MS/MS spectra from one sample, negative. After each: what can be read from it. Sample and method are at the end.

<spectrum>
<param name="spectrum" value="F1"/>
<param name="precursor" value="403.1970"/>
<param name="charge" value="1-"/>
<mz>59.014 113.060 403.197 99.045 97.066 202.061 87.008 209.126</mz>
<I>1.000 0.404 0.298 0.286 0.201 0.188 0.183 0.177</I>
<assignment>"C2H3O2-" "C6H9O2-" "C19H31O9- precursor" "C5H7O2-" "C6H9O-" "" "C3H3O3-" ""</assignment>
</spectrum>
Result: Ion formula probably C19H31O9-. (p = 0.88) The spectrum may be mixed. Retention 9.1 min. Collision energy 30.

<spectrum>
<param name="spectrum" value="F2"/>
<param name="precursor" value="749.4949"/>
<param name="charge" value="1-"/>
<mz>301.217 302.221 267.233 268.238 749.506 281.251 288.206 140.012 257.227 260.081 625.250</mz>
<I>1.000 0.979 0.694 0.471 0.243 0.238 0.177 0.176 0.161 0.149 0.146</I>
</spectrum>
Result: Ion formula probably C42H71NO8P-. Retention 9.1 min. Collision energy 30.

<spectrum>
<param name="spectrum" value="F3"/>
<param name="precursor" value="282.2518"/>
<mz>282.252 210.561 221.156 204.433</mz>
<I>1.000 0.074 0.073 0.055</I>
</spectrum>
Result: Ion formula probably C18H33O2-. The selected precursor is its M+1 isotope peak. Retention 9.1 min. Collision energy 30.

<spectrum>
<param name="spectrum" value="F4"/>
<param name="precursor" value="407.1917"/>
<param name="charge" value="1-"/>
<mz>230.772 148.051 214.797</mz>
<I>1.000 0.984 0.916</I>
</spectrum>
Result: Ion formula probably C18H31O10-. This scan alone may not settle the call. Some main peaks are unassigned, so the spectrum may be mixed. Retention 9.1 min. Collision energy 30.

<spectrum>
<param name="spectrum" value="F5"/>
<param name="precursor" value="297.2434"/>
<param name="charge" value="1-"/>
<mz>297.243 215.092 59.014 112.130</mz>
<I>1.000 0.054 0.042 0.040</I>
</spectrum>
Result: Ion formula probably C18H33O3-. Retention 9.1 min. Collision energy 30.

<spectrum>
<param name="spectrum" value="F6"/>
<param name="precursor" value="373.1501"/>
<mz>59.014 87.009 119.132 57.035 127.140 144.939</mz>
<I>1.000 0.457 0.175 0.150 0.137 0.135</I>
<assignment>"C2H3O2-" "C3H3O3-" "" "C3H5O-" "" ""</assignment>
</spectrum>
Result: Ion formula probably C17H25O9-. This scan alone may not settle the call. (p = 0.78) The spectrum may be mixed. Retention 9.1 min. Collision energy 30.

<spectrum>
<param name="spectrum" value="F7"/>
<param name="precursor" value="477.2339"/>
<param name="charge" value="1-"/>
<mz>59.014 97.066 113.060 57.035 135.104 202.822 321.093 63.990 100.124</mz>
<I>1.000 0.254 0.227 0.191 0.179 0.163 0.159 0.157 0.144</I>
<assignment>"C2H3O2-" "C6H9O-" "C6H9O2-" "C3H5O-" "" "" "" "" ""</assignment>
</spectrum>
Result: Ion formula probably C22H37O11-. (p = 0.68) The spectrum may be mixed. Retention 9.1 min. Collision energy 30.

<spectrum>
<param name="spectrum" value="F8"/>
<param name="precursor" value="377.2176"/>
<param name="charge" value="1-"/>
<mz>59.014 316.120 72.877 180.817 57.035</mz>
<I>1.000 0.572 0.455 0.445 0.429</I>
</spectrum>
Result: The ion is C18H33O8-. Some main peaks are unassigned, so the spectrum may be mixed. Retention 9.1 min. Collision energy 30.

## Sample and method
Mass spectrometer: Thermo Orbitrap ID-X Tribrid
Study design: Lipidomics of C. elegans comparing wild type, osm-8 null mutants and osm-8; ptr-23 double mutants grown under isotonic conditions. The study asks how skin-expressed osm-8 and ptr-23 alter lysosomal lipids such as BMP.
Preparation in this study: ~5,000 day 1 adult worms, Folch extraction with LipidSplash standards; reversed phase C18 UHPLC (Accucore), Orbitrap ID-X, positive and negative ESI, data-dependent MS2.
Method: negative mode lipidomics, C18
Run type: pooled QC
Sample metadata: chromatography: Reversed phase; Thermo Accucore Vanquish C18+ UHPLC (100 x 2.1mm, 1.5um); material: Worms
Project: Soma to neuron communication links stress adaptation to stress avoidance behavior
